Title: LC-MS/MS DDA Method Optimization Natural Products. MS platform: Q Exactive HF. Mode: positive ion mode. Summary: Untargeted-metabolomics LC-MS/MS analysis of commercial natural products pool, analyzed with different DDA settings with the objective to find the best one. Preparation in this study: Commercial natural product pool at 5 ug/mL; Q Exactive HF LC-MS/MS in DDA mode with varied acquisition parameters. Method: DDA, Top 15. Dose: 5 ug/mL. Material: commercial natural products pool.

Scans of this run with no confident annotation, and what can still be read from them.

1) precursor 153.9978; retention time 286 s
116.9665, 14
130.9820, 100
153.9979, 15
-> Reads as inorganic or metal-containing ion. Estimated probability 0.80.

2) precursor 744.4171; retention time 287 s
58.0659, 4 (C3H8N+)
83.0497, 36 (C5H7O+)
87.0444, 4 (C4H7O2+)
88.0763, 21 (C4H10NO+)
98.0969, 12 (C6H12N+)
101.0601, 44 (C5H9O2+)
109.0650, 12 (C7H9O+)
114.0913, 4 (C6H12NO+)
116.0711, 10 (C5H10NO2+)
127.0754, 9 (C7H11O2+)
132.1023, 4 (C6H14NO2+)
145.0858, 10 (C7H13O3+)
156.1019, 9 (C8H14NO2+)
174.1126, 100 (C8H16NO3+)
-> Tentatively COC1C(OC(C)=O)CC(=O)OC(C)CC=CC=CC(O)C(C)CC(CC=O)C1OC1OC(C)C(OC2CC(C)(O)C(O)C(C)O2)C(N(C)C)C1O or a related isomer (C37H61NO14, [M+H]+). Likely class: Organooxygen compounds. Estimated probability 0.53.
Ranked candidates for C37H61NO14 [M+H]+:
COC1C(OC(C)=O)CC(=O)OC(C)CC=CC=CC(O)C(C)CC(CC=O)C1OC1OC(C)C(OC2CC(C)(O)C(O)C(C)O2)C(N(C)C)C1O: 35%
COC1C(O)CC(=O)OC(C)CC=CC=CC(OC(C)=O)C(C)CC(CC=O)C1OC1OC(C)C(OC2CC(C)(O)C(O)C(C)O2)C(N(C)C)C1O: 17%
none of these: 48%

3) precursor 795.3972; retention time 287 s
64.9693, 5
94.0529, 6 (C5H6N2+•)
207.8608, 5
339.1707, 8 (C20H23N2O3+)
437.2461, 11 (C29H31N3O+•)
522.6383, 6
573.3444, 6
704.3574, 12
736.3749, 9 (C44H52N2O8+•)
795.3967, 100 (C45H55N4O9+ (precursor))
-> Best ion formula, uncertain: C45H55N4O9+. This scan alone may not settle the call. Estimated probability 0.70.
Ranked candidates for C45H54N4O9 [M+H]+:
CCC1=CC2CC(C(=O)OC)(c3cc4c(cc3OC)N(C)C3C(O)(C(=O)OC)C(OC(C)=O)C5(CC)C=CCN6CCC43C65)c3[nH]c4ccccc4c3C[N+]([O-])(C1)C2: 10%
CCC1(O)CC2CC(C(=O)OC)(c3cc4c(cc3OC)NC3C(O)(C(=O)OC)C(OC(C)=O)C5(CC)C=CCN6CCC43C65)C3=Nc4ccccc4C34CCN(C1)C24: 5%
none of these: 85%

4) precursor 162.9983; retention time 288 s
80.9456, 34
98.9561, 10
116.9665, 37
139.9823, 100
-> Reads as inorganic or metal-containing ion. Estimated probability 0.80.

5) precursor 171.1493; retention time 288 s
55.0549, 9 (C4H7+)
72.0450, 90 (C3H6NO+ (loss of C6H13N))
83.0861, 21 (C6H11+ (loss of C3H8N2O))
89.0715, 100 (C3H9N2O+ (loss of C6H10))
89.9405, 15
100.1127, 16 (C6H14N+ (loss of C3H5NO))
107.9509, 12
113.1076, 7 (C6H13N2+ (loss of C3H6O))
125.9610, 11
126.9554, 5
130.9668, 18
142.1470, 14
148.9772, 53
171.1494, 99 (C9H19N2O+ (precursor))
-> Likely formula C9H18N2O ([M+H]+, ion C9H19N2O+). Estimated probability 0.87.
Ranked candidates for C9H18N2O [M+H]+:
3-Cyclohexyl-1,1-dimethylurea, CN(C)C(=O)NC1CCCCC1: 49%
none of these: 51%

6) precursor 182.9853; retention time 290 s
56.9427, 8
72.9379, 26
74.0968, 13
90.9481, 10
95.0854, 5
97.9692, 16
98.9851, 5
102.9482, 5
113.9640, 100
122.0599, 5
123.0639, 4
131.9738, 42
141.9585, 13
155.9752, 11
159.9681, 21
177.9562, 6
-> Reads as inorganic or metal-containing ion. Estimated probability 0.80.

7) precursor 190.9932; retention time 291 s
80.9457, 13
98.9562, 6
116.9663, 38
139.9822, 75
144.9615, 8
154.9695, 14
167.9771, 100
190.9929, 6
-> Reads as inorganic or metal-containing ion. Estimated probability 0.80.

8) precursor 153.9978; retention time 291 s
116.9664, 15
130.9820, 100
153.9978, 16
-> Reads as inorganic or metal-containing ion. Estimated probability 0.80.
